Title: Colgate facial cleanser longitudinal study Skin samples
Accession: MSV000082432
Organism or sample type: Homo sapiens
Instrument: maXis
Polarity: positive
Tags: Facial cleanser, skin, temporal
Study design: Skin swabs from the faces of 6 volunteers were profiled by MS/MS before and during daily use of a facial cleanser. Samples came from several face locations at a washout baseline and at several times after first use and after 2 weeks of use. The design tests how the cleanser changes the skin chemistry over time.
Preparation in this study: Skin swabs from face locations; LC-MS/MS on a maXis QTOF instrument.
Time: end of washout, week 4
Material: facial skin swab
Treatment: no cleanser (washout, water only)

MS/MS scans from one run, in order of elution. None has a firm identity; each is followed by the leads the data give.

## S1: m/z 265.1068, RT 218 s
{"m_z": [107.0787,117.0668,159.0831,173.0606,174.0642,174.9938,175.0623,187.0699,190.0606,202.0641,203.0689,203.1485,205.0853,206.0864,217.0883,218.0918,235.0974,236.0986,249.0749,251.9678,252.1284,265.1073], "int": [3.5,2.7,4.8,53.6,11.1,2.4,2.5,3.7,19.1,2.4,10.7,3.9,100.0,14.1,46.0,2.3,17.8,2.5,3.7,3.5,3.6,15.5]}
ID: Composition C14H17O5+; not identified further. This scan alone may not settle the call.
Ranked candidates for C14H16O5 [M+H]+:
COC(=O)C1=C(O)CCc2c1ccc(OC)c2OC: 0.12
2-(3,4-dimethoxyphenyl)-4-methoxy-2,3-dihydropyran-6-one, COC1=CC(=O)OC(c2ccc(OC)c(OC)c2)C1: 0.03
not listed: 0.85
Annotated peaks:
m/z 173.0606 C11H9O2+ (loss of C3H8O3)
m/z 203.0689 C12H11O3+ (loss of C2H6O2)
m/z 205.0853 C12H13O3+ (loss of C2H4O2)
m/z 235.0974 C13H15O4+ (loss of CH2O)
m/z 265.1073 C14H17O5+ precursor

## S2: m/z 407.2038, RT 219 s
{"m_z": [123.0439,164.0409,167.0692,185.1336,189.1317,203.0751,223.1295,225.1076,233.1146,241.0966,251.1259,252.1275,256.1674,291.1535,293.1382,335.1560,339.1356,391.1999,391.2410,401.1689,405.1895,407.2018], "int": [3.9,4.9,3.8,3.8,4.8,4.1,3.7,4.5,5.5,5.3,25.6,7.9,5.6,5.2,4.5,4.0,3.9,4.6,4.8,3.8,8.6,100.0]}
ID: No formula scored well. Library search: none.

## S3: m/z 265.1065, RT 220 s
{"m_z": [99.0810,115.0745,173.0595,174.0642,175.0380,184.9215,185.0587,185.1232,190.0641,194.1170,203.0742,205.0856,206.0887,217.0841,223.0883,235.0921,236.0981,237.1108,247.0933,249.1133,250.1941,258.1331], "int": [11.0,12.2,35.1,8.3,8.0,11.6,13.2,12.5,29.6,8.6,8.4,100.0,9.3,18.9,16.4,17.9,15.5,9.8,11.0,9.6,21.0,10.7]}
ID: C14H17O5+; most likely C14H16O5 as [M+H]+. No structure assigned.
Ranked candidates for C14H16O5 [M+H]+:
COC(=O)C1=C(O)CCc2c1ccc(OC)c2OC: 0.10
4-acetyl-5-(3,4-dimethoxyphenyl)oxolan-2-one, COc1ccc(C2OC(=O)CC2C(C)=O)cc1OC: 0.03
not listed: 0.87
Annotated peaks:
m/z 99.0810 C6H11O+
m/z 115.0745 C6H11O2+
m/z 173.0595 C11H9O2+ (loss of C3H8O3)
m/z 175.0380 C10H7O3+ (loss of C4H10O2)
m/z 185.0587 C12H9O2+ (loss of C2H8O3)
m/z 205.0856 C12H13O3+ (loss of C2H4O2)
m/z 217.0841 C13H13O3+ (loss of CH4O2)
m/z 237.1108 C13H17O4+ (loss of CO)

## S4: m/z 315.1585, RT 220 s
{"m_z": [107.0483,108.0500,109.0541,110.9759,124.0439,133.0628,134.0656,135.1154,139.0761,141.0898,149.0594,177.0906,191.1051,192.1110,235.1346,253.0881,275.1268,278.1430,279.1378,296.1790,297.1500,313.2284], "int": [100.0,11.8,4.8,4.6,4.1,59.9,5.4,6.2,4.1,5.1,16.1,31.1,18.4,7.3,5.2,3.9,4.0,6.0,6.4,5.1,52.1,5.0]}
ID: Tentatively Platyphyllonol, O=C(CCc1ccc(O)cc1)CC(O)CCc1ccc(O)cc1 or a related isomer (C19H22O4, [M+H]+). Likely class: Diarylheptanoids.
Ranked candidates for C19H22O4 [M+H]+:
Platyphyllonol, O=C(CCc1ccc(O)cc1)CC(O)CCc1ccc(O)cc1: 0.35
not listed: 0.65
Annotated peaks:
m/z 107.0483 C7H7O+
m/z 135.1154 C10H15+
m/z 139.0761 C8H11O2+
m/z 141.0898 C8H13O2+
m/z 149.0594 C9H9O2+
m/z 177.0906 C11H13O2+
m/z 191.1051 C12H15O2+
m/z 275.1268 C16H19O4+ (loss of C3H4)
m/z 279.1378 C19H19O2+ (loss of 2 H2O)
m/z 297.1500 C19H21O3+ (loss of H2O)

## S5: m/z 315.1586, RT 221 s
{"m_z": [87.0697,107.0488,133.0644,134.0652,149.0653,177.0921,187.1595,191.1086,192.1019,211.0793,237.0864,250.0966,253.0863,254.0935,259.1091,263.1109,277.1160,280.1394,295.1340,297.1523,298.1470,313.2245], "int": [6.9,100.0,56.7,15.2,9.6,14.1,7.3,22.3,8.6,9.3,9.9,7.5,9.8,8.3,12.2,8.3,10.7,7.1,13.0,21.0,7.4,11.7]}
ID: C19H23O4+; most likely C19H22O4 as [M+H]+. No structure assigned.
Annotated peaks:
m/z 107.0488 C7H7O+
m/z 133.0644 C9H9O+
m/z 177.0921 C11H13O2+
m/z 253.0863 C16H13O3+ (loss of C3H10O)

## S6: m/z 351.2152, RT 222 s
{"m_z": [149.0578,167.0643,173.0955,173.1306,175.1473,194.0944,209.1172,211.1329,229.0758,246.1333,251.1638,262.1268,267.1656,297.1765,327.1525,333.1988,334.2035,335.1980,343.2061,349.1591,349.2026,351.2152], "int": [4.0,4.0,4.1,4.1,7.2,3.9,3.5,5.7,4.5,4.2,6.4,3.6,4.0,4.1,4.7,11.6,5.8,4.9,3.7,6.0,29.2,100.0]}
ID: C20H31O5+; most likely C20H30O5 as [M+H]+. No structure assigned.

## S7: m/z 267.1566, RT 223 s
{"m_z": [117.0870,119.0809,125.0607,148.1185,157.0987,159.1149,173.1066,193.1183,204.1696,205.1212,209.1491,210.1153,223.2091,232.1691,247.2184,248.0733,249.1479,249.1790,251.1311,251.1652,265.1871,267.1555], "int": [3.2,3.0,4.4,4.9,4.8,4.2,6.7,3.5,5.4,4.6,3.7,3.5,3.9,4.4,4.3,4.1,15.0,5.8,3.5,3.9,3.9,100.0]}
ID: Small ions: 119.0809 C4H11N2O2+. No formula scored well. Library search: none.

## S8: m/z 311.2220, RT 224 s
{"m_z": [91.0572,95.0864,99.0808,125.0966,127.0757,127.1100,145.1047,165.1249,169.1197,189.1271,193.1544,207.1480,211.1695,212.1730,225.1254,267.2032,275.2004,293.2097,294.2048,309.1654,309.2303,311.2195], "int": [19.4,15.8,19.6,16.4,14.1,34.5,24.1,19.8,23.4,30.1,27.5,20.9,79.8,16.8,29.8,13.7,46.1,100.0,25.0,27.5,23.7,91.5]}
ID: C18H31O4+; most likely C18H30O4 as [M+H]+. No structure assigned. Much of the strong signal is not assigned to this ion.

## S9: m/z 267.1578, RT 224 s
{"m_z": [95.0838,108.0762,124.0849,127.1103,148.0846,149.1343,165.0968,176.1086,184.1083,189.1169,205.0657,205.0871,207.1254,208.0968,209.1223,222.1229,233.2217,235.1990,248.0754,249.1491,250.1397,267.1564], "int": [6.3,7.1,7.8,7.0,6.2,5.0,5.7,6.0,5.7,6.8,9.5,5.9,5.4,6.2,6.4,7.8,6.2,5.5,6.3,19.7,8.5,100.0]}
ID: C15H23O4+; most likely C15H22O4 as [M+H]+. No structure assigned.

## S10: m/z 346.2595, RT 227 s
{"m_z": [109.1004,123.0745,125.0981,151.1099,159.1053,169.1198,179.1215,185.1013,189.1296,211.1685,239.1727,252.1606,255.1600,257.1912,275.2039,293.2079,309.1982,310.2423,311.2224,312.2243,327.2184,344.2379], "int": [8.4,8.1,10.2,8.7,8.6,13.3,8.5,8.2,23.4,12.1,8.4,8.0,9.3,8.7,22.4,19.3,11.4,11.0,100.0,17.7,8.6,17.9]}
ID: Ion formula probably C18H36NO5+. Much of the strong signal is not assigned to this ion.

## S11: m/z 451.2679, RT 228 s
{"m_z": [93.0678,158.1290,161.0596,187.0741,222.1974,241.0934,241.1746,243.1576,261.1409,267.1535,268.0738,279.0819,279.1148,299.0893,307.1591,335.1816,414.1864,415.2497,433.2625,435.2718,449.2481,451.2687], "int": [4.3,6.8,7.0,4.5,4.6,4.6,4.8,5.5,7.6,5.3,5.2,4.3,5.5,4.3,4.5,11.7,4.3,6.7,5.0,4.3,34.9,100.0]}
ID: No formula scored well. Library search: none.

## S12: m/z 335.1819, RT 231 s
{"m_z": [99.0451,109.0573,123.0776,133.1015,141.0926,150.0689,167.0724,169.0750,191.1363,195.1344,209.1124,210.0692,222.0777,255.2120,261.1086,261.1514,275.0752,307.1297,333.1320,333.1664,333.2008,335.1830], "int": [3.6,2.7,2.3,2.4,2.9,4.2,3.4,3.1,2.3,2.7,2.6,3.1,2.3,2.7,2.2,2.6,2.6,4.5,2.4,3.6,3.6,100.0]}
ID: Ion formula probably C17H28NaO5+. This scan alone may not settle the call.

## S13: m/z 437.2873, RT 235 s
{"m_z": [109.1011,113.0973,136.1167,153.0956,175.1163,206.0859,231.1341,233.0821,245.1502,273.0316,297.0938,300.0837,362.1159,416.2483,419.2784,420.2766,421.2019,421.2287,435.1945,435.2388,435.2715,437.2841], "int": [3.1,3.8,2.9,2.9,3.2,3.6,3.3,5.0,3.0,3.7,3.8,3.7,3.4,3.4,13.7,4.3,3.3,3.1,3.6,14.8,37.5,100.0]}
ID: Mass differences fit H2O to 419.2784. Small ions: 109.1011 C8H13+. No formula scored well. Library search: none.

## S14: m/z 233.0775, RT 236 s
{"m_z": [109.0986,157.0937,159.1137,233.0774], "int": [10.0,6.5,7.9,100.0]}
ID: Ion formula probably C11H14NaO4+. This scan alone may not settle the call.

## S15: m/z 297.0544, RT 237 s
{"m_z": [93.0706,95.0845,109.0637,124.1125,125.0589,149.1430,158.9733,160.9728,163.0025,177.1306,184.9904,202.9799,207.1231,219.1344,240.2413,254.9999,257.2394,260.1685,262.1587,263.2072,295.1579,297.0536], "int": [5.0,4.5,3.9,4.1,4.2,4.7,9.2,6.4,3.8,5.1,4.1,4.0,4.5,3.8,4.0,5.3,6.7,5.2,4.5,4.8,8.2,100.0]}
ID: Composition C14H15Cl2N2O+; not identified further. This scan alone may not settle the call.
